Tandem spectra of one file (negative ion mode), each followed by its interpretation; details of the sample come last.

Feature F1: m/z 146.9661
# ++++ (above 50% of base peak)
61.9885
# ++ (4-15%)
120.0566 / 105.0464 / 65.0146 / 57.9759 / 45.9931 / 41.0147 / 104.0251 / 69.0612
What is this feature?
No annotation. RT 19.1 min. Energy setting: 77.

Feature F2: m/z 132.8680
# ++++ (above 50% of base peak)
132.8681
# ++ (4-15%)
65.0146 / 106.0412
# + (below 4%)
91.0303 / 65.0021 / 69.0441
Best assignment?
No confident match or formula. RT 19.1 min. Energy setting: 77.

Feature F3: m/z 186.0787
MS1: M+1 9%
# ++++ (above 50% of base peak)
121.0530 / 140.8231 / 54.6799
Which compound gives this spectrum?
The ion is C9H8N5-. This scan alone may not settle the call. Some main peaks are unassigned, so the spectrum may be mixed. RT 19.1 min. Energy setting: 77.

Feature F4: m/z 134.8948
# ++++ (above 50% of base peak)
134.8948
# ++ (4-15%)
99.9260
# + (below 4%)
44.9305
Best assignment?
Likely inorganic or metal-containing ion. This scan alone may not settle the call. Estimated probability 0.78. The spectrum may be mixed. RT 19.1 min. Energy setting: 77.

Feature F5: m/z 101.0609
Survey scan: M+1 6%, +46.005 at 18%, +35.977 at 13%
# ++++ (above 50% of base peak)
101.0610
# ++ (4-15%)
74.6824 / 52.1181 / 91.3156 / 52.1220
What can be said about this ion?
Tentative composition C5H9O2-. This scan alone may not settle the call. RT 19.1 min. Energy setting: 77.

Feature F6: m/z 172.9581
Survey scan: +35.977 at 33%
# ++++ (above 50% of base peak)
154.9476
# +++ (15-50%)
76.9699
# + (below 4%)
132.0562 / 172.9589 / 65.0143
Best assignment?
Tentative composition C2H5O5S2-. This scan alone may not settle the call. Estimated probability 0.84. RT 19.1 min. Energy setting: 77.
Annotated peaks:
  172.9589 precursor
  154.9476 C2H3O4S2- loss of H2O
  76.9699 CHO2S- loss of CH4O3S

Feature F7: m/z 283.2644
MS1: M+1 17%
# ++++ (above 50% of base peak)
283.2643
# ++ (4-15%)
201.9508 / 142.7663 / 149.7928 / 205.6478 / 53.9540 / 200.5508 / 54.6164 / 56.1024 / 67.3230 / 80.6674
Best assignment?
The ion is C18H35O2-. This scan alone may not settle the call. RT 19.1 min. Energy setting: 77.

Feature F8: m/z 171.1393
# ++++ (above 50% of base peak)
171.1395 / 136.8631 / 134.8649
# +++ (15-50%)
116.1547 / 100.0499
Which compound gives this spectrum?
The ion is C10H19O2-. Some main peaks are unassigned, so the spectrum may be mixed. The spectrum may be mixed. RT 19.1 min. Energy setting: 77.

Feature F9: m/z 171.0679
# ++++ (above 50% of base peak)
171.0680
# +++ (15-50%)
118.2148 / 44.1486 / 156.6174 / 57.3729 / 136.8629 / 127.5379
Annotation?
The ion is C9H7N4-. This scan alone may not settle the call. The spectrum may be mixed. RT 19.1 min. Energy setting: 77.

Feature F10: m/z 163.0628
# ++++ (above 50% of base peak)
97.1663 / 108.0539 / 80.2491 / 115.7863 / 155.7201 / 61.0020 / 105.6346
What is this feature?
Tentative composition C7H7N4O-. This scan alone may not settle the call. Some main peaks are unassigned, so the spectrum may be mixed. RT 19.1 min. Energy setting: 77.

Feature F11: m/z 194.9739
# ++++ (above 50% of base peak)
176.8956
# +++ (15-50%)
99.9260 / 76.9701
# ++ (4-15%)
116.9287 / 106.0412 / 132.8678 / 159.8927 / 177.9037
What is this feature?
Likely inorganic or metal-containing ion. Estimated probability 0.80. The spectrum may be mixed. RT 19.1 min. Energy setting: 77.

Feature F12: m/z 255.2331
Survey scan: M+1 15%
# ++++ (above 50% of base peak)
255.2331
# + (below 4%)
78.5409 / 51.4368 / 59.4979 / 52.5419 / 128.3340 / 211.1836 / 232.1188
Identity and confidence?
The ion is C16H31O2-. This scan alone may not settle the call. RT 19.1 min. Energy setting: 77.

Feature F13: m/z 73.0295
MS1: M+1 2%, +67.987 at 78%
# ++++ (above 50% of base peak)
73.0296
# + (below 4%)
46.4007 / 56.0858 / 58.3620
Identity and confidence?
Tentative composition C3H5O2-. This scan alone may not settle the call. RT 19.1 min. Energy setting: 77.

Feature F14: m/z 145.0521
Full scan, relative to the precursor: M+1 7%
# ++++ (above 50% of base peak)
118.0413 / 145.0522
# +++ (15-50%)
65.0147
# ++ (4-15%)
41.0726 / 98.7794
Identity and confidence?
Likely formula C7H6N4 ([M-H]-, ion C7H5N4-). Estimated probability 0.98. RT 19.1 min. Energy setting: 77.
Annotated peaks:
  145.0522 precursor
  118.0413 C6H4N3- loss of HCN
  65.0147 C3HN2- loss of C4H4N2

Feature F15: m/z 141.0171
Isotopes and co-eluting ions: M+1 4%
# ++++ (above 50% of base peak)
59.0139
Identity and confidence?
Tentative composition C4H6NaO4-. Another ion of the same compound would help confirm this. Estimated probability 0.87. RT 19.1 min. Energy setting: 77.
Annotated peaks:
  59.0139 C2H3O2- loss of C2H3NaO2

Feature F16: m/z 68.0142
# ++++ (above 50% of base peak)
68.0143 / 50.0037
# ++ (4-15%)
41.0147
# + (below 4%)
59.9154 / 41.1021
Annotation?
Likely formula C3H3NO ([M-H]-, ion C3H2NO-). This scan alone may not settle the call. Estimated probability 0.86. RT 19.1 min. Energy setting: 77.
Annotated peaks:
  68.0143 precursor
  50.0037 C3N- loss of H2O

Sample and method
Sample origin: Escherichia coli
MS platform: Thermo Orbitrap Exploris 240
Preparation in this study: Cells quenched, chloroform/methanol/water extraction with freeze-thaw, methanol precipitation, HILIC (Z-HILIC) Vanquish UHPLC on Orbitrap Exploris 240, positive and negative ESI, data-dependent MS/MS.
Time: 2 h
Material: bacterial cell pellet
Treatment: untreated growth control
Strain: clinical isolate
This injection: timepoint: 2h
Study: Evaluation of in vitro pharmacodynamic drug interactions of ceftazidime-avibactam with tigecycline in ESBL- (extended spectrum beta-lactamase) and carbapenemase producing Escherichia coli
